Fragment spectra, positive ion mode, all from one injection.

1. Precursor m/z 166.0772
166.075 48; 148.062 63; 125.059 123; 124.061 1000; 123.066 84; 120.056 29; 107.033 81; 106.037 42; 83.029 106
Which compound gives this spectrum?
Not annotated. Retention time: 9.4 min.

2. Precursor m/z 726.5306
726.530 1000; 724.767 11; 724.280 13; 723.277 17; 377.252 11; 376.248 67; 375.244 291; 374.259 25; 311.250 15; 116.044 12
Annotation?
Ranked ion formulas (unconfirmed): C37H77NO10P+ (64% of fragment height). Retention time: 7.0 min.

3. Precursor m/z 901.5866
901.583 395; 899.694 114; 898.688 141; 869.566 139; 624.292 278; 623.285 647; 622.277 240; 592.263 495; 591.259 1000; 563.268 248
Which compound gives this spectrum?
Likely formula C56H76N4O6 ([M+H]+, ion C56H77N4O6+). This scan alone may not settle the call. (p = 0.74). Retention time: 8.5 min.
Fragment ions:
m/z 563.268 C36H37NO5+•
m/z 591.259 C35H35N4O5+
m/z 622.277 C36H38N4O6+•
m/z 623.285 C36H39N4O6+
m/z 901.583 C56H77N4O6+ (precursor)

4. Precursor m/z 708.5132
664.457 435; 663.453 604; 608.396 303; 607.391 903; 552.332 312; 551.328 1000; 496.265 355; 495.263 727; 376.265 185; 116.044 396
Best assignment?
Mass differences fit C2H7N to 663.453. Retention time: 8.1 min.

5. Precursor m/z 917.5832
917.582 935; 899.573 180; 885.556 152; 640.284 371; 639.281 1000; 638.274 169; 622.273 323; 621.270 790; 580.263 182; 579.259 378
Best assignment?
Mass differences fit H2O to 899.573, CH4O to 885.556. Retention time: 8.9 min.

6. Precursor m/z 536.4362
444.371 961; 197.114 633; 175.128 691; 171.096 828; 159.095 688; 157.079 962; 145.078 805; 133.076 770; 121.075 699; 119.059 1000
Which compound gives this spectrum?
By mass alone: 133.076 C8H9N2+. Retention time: 7.1 min.

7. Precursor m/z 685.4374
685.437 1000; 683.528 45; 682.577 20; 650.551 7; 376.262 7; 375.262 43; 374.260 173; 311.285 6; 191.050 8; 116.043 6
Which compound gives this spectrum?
Likely Tris(2,4-di-tert-butylphenyl)phosphate, CC(C)(C)c1ccc(OP(=O)(Oc2ccc(C(C)(C)C)cc2C(C)(C)C)Oc2ccc(C(C)(C)C)cc2C(C)(C)C)c(C(C)(C)C)c1 (C42H63O4P, [M+Na]+). Another ion of the same compound would help confirm this. (p = 0.84). Retention time: 8.0 min.
Fragment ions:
m/z 374.260 C27H34O+•
m/z 685.437 C42H63NaO4P+ (precursor)

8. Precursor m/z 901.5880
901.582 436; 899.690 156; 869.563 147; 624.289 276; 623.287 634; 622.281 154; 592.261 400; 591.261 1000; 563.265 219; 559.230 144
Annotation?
Best ion formula, uncertain: C56H77N4O6+. This scan alone may not settle the call. (p = 0.71). Retention time: 8.5 min.
Fragment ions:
m/z 563.265 C34H35N4O4+
m/z 591.261 C35H35N4O5+
m/z 623.287 C36H39N4O6+
m/z 901.582 C56H77N4O6+ (precursor)

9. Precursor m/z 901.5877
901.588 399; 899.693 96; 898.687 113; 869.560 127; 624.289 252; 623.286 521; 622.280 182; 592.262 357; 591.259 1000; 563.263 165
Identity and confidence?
Best ion formula, uncertain: C56H77N4O6+. This scan alone may not settle the call. (p = 0.70). Retention time: 8.6 min.
Fragment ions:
m/z 563.263 C34H35N4O4+
m/z 591.259 C35H35N4O5+
m/z 622.280 C36H38N4O6+•
m/z 623.286 C36H39N4O6+
m/z 869.560 C55H73N4O5+
m/z 901.588 C56H77N4O6+ (precursor)

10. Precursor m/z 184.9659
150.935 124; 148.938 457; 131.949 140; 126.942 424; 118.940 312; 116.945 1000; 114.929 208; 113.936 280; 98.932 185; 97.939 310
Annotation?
Reads as inorganic or metal-containing ion. (p = 0.80). Retention time: 9.8 min.

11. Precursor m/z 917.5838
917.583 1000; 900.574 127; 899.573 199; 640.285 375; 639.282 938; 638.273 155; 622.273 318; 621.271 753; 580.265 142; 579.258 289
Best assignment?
Mass differences fit H2O to 899.573. Retention time: 8.9 min.

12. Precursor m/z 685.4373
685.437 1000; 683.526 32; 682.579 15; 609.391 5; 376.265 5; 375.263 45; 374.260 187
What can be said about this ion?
Tentatively Tris(2,4-di-tert-butylphenyl)phosphate, CC(C)(C)c1ccc(OP(=O)(Oc2ccc(C(C)(C)C)cc2C(C)(C)C)Oc2ccc(C(C)(C)C)cc2C(C)(C)C)c(C(C)(C)C)c1 or a related isomer (C42H63O4P, [M+Na]+). Another ion of the same compound would help confirm this. (p = 0.56). Retention time: 8.0 min.
Fragment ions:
m/z 374.260 C27H34O+•
m/z 685.437 C42H63NaO4P+ (precursor)

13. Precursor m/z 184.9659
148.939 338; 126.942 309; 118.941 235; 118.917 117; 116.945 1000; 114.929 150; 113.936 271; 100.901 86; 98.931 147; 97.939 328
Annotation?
Reads as inorganic or metal-containing ion. (p = 0.80). Retention time: 9.9 min.

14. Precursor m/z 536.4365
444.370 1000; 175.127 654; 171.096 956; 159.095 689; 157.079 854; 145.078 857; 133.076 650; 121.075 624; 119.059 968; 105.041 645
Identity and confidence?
By mass alone: 133.076 C8H9N2+. Retention time: 7.1 min.

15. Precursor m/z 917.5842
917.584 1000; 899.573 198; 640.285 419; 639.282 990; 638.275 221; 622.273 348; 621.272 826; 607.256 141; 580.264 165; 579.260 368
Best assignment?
Mass differences fit H2O to 899.573. Retention time: 8.9 min.

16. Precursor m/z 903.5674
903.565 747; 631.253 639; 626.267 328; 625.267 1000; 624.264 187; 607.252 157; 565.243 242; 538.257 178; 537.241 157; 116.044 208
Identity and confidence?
Best ion formula, uncertain: C55H75N4O7+. The call may need more than this one scan. Retention time: 7.8 min.

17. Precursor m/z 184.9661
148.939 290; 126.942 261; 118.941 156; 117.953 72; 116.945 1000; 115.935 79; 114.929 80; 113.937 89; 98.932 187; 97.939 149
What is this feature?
Reads as inorganic or metal-containing ion. (p = 0.80). Retention time: 9.7 min.

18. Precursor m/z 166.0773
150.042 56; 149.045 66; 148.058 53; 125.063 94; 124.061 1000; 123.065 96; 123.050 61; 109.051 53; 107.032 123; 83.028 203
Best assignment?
No annotation. Retention time: 9.3 min.

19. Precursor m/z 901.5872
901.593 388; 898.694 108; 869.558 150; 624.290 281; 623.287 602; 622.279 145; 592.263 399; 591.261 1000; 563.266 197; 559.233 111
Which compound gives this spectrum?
Likely formula C56H76N4O6 ([M+H]+, ion C56H77N4O6+). This scan alone may not settle the call. (p = 0.71). Retention time: 8.5 min.
Fragment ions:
m/z 559.233 C34H31N4O4+
m/z 563.266 C34H35N4O4+
m/z 591.261 C35H35N4O5+
m/z 622.279 C36H38N4O6+•
m/z 623.287 C36H39N4O6+
m/z 869.558 C55H73N4O5+
m/z 901.593 C56H77N4O6+ (precursor)

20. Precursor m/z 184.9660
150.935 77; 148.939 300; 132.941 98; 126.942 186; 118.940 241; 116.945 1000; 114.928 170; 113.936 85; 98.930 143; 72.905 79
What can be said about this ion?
Reads as inorganic or metal-containing ion. (p = 0.80). Retention time: 9.7 min.

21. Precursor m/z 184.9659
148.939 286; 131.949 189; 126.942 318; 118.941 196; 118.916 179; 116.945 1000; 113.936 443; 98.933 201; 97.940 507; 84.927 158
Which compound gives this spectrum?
Reads as inorganic or metal-containing ion. (p = 0.80). Retention time: 9.9 min.

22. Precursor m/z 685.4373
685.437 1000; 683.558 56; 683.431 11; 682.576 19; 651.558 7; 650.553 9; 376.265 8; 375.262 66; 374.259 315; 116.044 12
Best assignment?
Tentatively Tris(2,4-di-tert-butylphenyl)phosphate, CC(C)(C)c1ccc(OP(=O)(Oc2ccc(C(C)(C)C)cc2C(C)(C)C)Oc2ccc(C(C)(C)C)cc2C(C)(C)C)c(C(C)(C)C)c1 or a related isomer (C42H63O4P, [M+Na]+). Another ion of the same compound would help confirm this. (p = 0.60). Retention time: 7.9 min.

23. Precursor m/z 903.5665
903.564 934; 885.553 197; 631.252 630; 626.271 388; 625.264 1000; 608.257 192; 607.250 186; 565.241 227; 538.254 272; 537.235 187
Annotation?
Best ion formula, uncertain: C55H75N4O7+. The call may need more than this one scan. (p = 0.56). Retention time: 7.8 min.
Fragment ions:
m/z 537.235 C28H33N4O7+
m/z 538.254 C29H36N3O7+
m/z 625.264 C35H37N4O7+
m/z 626.271 C35H38N4O7+•
m/z 885.553 C55H73N4O6+
m/z 903.564 C55H75N4O7+ (precursor)

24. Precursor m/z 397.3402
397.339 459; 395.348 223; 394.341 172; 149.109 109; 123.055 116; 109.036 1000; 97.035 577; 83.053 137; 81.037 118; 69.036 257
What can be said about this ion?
By mass alone: 123.055 C6H7N2O+. Retention time: 7.0 min.

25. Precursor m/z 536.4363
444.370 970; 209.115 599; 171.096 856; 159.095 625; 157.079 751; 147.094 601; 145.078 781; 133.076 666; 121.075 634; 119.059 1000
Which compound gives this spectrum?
By mass alone: 133.076 C8H9N2+. Retention time: 7.0 min.

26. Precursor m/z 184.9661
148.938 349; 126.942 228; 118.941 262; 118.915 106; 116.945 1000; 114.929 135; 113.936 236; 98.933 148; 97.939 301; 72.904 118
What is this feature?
Reads as inorganic or metal-containing ion. (p = 0.80). Retention time: 9.9 min.

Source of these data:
Sample origin: Moorena bouillonii
Acquired on: impact HD
Study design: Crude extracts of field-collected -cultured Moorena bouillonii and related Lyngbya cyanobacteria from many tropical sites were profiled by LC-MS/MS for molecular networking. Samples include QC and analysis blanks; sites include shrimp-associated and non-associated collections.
Extract: dichloromethane-methanol (2:1)
Shrimp association: shrimp
Latitude and longitude as deposited: 10.57 N, 72.63 E
Setting: Lakshadweep Islands
Material: cyanobacterial biomass
Data set: Moorena bouillonii extracts
MassIVE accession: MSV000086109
